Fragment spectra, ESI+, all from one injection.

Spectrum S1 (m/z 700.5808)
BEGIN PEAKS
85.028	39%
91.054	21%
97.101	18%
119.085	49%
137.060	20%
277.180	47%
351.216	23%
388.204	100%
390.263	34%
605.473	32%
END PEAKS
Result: Fragments with one fitting formula: 119.085 C9H11+, 97.101 C7H13+, 91.054 C7H7+, 85.028 C4H5O2+. It comes off at 10.2 min.

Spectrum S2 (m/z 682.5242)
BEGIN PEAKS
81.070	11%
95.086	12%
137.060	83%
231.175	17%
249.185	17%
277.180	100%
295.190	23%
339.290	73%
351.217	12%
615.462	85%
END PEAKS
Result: Ranked ion formulas (unconfirmed): C39H72NO8+ (score 0.57, explains 100%). Under C39H72NO8+: fragments: 615.462 C38H63O6+, 351.217 C20H31O5+, 339.290 C21H39O3+, 295.190 C17H27O4+, 277.180 C17H25O3+, 249.185 C16H25O2+, 231.175 C16H23O+, 137.060 C8H9O2+, 95.086 C7H11+, 81.070 C6H9+. It comes off at 10.1 min.

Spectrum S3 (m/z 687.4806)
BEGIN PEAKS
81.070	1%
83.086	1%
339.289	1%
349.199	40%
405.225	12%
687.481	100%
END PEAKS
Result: Ranked ion formulas (unconfirmed): C41H67O8+ (score 0.24, explains 90%); C39H68NaO8+ (score 0.21, explains 90%). It comes off at 10.1 min.

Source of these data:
Species: Tunicata
Instrument: 6545 Q-TOF LC/MS
Preparation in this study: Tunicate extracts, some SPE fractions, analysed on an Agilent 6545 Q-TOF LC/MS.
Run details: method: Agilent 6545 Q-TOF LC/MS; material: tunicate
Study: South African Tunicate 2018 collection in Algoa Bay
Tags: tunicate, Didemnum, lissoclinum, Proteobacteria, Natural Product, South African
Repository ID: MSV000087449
